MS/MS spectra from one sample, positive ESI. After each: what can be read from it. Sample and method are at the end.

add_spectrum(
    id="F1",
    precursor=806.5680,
    peakList=[(146.9819,377),(164.9923,244),(184.0740,1000,"C5H15NO4P+"),(185.0773,295),(500.3152,189,"C26H47NO6P+"),(623.4922,315),(624.5084,233),(748.4934,370,"C42H71NO8P+"),(749.5099,528,"C43H74O8P+"),(806.5714,272,"C46H81NO8P+ precursor")]
)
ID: Probably PC 38:6, C46H80NO8P, as [M+H]+. RT = 544 s

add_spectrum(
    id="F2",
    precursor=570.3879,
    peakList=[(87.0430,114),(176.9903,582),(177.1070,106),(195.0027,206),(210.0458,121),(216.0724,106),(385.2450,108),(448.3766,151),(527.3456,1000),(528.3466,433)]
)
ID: Ion formula probably C29H58NNaO6P+. Another ion of the same compound would help confirm this. RT = 552 s

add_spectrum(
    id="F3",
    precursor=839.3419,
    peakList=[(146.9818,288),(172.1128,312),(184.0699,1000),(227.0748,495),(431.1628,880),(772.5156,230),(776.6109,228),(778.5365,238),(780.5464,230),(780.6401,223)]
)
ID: Low-mass fragments fit 172.1128 C12H14N+. RT = 561 s

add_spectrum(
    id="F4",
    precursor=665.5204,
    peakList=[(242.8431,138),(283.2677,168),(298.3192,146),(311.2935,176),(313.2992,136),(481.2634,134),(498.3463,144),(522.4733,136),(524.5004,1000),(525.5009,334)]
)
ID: Neutral losses: C2H8NO4P to 524.5004. RT = 564 s

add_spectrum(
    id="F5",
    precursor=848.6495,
    peakList=[(184.0734,1000,"C5H15NO4P+"),(185.0748,178),(207.1345,142),(268.0045,171),(365.3056,167,"C23H41O3+"),(447.2430,206),(768.6078,154,"C48H83NO4P+"),(787.5564,175),(789.5776,180,"C47H82O7P+"),(848.6584,410,"C50H91NO7P+ precursor")]
)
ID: Tentatively the lipid PC O-42:6 (C50H90NO7P, [M+H]+). A better scan would help confirm this. RT = 572 s

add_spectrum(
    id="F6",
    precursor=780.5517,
    peakList=[(86.0941,116),(95.9928,82),(146.9803,141),(184.0730,1000,"C5H15NO4P+"),(575.4930,147),(597.4783,236),(598.4859,108,"C38H64NO4+"),(721.4719,126),(722.4722,112,"C40H69NO8P+"),(780.5455,188,"C44H79NO8P+ precursor")]
)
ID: Likely formula C44H78NO8P ([M+H]+, ion C44H79NO8P+). Class: Glycerophospholipids. RT = 572 s

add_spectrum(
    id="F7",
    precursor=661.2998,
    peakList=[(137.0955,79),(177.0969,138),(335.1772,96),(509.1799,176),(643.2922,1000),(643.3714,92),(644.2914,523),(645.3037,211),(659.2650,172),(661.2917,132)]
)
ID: Neutral losses: H2O to 643.2922. RT = 581 s

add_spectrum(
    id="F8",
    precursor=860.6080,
    peakList=[(184.0748,112,"C12H10NO+"),(241.1048,117),(262.2538,577,"C18H32N+"),(263.2567,252),(280.2637,136,"C18H34NO+"),(500.4813,261,"C34H62NO+"),(518.4922,1000,"C34H64NO2+"),(519.4949,463),(519.5635,100),(842.6039,103,"C46H84NO12+")]
)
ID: Tentatively the lipid Hex2Cer 34:2;O2 (C46H85NO13, [M+H]+). RT = 583 s

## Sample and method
Organism: Homo sapiens
Instrument: maXis
Study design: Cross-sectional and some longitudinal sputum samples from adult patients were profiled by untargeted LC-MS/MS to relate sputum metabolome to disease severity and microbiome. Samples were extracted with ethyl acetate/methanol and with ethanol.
Preparation in this study: Sputum thawed, extracted with ethyl acetate/methanol or ethanol, diluted in methanol with ampicillin standard; UPLC Kinetex C18 column, 0.1% formic acid water/acetonitrile gradient, Bruker maXis impact qTOF.
Run details: material: sputum; method: C18 reversed-phase, positive ESI, maXis qTOF
Title: Cross Sectional CF Sputum Samples
